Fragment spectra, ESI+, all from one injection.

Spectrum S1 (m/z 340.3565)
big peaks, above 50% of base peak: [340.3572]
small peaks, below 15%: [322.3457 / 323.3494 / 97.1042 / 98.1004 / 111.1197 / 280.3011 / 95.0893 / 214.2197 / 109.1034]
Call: Composition C22H46NO+; not identified further. A better scan would help confirm this. Elutes at 569 s.

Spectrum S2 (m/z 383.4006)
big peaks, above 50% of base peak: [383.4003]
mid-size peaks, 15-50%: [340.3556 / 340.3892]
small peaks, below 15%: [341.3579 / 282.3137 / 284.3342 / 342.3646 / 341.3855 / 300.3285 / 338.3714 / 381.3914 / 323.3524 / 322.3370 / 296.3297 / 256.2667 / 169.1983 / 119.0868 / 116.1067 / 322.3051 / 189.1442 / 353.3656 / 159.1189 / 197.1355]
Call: Tentative composition C24H51N2O+. A better scan would help confirm this. Elutes at 570 s.

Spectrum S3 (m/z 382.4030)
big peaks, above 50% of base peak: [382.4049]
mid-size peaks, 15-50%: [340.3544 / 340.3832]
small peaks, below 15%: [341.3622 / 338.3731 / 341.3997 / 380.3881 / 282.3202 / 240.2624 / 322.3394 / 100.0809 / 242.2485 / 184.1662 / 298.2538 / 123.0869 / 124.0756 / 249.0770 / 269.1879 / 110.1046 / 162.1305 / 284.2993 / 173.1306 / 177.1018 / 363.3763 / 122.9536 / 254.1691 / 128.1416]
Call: Tentative composition C25H52NO+. A better scan would help confirm this. Elutes at 571 s.

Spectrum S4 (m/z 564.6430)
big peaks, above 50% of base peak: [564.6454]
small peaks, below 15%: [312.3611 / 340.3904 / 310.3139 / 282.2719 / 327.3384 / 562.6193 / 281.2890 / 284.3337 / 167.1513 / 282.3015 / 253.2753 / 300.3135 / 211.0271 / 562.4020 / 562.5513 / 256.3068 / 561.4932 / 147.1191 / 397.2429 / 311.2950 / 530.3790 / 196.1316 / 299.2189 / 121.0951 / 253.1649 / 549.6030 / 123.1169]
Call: Tentative composition C39H82N+. Elutes at 571 s.

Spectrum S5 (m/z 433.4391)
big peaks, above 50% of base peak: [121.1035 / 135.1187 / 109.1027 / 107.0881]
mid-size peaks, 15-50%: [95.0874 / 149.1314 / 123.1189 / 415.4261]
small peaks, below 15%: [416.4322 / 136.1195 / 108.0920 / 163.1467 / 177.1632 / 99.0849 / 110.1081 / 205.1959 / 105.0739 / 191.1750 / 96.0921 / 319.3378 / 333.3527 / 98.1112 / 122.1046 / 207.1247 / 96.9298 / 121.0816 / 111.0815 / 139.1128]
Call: Tentative composition C30H57O+. Much of the strong signal is not assigned to this ion. Elutes at 576 s.

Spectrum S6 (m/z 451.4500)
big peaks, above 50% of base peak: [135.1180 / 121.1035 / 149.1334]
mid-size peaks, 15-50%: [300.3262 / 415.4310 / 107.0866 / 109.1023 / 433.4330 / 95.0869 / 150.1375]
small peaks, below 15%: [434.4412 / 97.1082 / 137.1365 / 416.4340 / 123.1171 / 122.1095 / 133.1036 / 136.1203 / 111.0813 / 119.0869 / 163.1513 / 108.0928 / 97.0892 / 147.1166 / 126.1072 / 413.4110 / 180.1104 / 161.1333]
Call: Tentative composition C30H59O2+. Elutes at 577 s.
Peaks: 95.0869 C7H11+; 107.0866 C8H11+; 109.1023 C8H13+; 111.0813 C7H11O+; 119.0869 C9H11+; 123.1171 C9H15+; 135.1180 C10H15+; 147.1166 C11H15+; 149.1334 C11H17+; 161.1333 C12H17+; 415.4310 C30H55+ loss of 2 H2O
Ranked candidates for C30H60O3 [M+H-H2O]+: 7-hydroxytriacontanoic acid, CCCCCCCCCCCCCCCCCCCCCCCC(O)CCCCCC(=O)O (0.06); 5-hydroxytriacontanoic acid, CCCCCCCCCCCCCCCCCCCCCCCCCC(O)CCCC(=O)O (0.03); 6-hydroxytriacontanoic acid, CCCCCCCCCCCCCCCCCCCCCCCCC(O)CCCCC(=O)O (0.03); not listed (0.88)

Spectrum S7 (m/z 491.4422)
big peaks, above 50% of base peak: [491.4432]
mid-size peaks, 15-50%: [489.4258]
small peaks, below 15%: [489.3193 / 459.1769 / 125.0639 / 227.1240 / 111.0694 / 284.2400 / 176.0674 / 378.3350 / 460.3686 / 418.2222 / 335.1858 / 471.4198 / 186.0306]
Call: Tentative composition C30H60NaO3+. A better scan would help confirm this. Elutes at 577 s.

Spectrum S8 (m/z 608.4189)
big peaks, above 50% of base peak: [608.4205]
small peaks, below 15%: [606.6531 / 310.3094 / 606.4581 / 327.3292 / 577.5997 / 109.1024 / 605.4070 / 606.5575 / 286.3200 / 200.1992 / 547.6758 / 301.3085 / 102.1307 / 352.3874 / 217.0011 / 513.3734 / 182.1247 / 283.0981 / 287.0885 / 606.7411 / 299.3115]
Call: Tentative composition C36H60NNaO3P+. This ion alone may not settle the call. Elutes at 582 s.

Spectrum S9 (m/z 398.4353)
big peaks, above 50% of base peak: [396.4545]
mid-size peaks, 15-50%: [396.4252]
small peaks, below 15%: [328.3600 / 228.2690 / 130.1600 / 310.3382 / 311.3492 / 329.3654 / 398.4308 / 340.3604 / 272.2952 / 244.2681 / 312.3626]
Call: Tentative composition C26H56NO+. A better scan would help confirm this. Much of the strong signal is not assigned to this ion. Elutes at 585 s.

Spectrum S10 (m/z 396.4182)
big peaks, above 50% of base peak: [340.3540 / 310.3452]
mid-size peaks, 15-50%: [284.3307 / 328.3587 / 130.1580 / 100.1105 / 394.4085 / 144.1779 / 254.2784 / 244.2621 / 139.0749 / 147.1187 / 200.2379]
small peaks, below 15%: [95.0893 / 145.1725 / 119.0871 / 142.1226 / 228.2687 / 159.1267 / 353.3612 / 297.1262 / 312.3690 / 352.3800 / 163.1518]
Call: Tentative composition C26H54NO+. Elutes at 588 s.

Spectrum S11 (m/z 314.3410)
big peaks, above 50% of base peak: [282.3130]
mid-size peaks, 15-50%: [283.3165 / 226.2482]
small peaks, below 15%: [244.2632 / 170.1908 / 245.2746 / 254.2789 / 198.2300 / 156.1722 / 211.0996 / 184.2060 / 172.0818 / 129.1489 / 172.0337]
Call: Tentative composition C20H44NO+. A better scan would help confirm this. Elutes at 589 s.

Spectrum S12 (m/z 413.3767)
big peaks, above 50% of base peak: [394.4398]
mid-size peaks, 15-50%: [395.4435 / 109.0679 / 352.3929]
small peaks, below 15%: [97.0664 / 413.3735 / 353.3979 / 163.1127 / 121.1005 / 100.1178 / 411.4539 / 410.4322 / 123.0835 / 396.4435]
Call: Tentative composition C29H49O+. Much of the strong signal is not assigned to this ion. Elutes at 590 s.

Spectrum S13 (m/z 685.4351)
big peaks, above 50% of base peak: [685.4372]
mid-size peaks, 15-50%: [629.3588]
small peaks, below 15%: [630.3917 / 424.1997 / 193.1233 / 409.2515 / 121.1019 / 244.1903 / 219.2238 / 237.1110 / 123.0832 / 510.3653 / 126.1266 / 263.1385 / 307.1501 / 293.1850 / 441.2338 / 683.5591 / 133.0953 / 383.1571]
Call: Tentative composition C42H63NaO4P+. This ion alone may not settle the call. Elutes at 596 s.

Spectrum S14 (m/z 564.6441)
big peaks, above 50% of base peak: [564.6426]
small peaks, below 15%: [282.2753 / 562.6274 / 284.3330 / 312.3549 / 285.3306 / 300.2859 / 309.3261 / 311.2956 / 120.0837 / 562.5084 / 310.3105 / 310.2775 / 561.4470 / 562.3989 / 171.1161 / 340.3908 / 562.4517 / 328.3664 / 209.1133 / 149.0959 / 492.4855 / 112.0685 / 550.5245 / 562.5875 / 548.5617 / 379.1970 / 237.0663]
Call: Tentative composition C39H82N+. Elutes at 604 s.

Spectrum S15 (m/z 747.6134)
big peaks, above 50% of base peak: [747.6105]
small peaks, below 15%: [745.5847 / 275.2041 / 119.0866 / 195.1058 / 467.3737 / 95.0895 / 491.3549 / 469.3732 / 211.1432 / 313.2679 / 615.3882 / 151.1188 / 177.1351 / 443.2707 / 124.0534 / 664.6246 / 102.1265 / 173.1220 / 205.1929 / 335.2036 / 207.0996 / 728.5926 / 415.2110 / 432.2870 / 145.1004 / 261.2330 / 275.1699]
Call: Tentative composition C44H84NaO7+. This ion alone may not settle the call. Elutes at 606 s.

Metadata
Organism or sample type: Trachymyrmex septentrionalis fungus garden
Instrument: maXis
Sample: material: fungus garden; time: day 2; treatment: Trichoderma sp. JKS1884; extract: dichloromethane:methanol 2:1
Project: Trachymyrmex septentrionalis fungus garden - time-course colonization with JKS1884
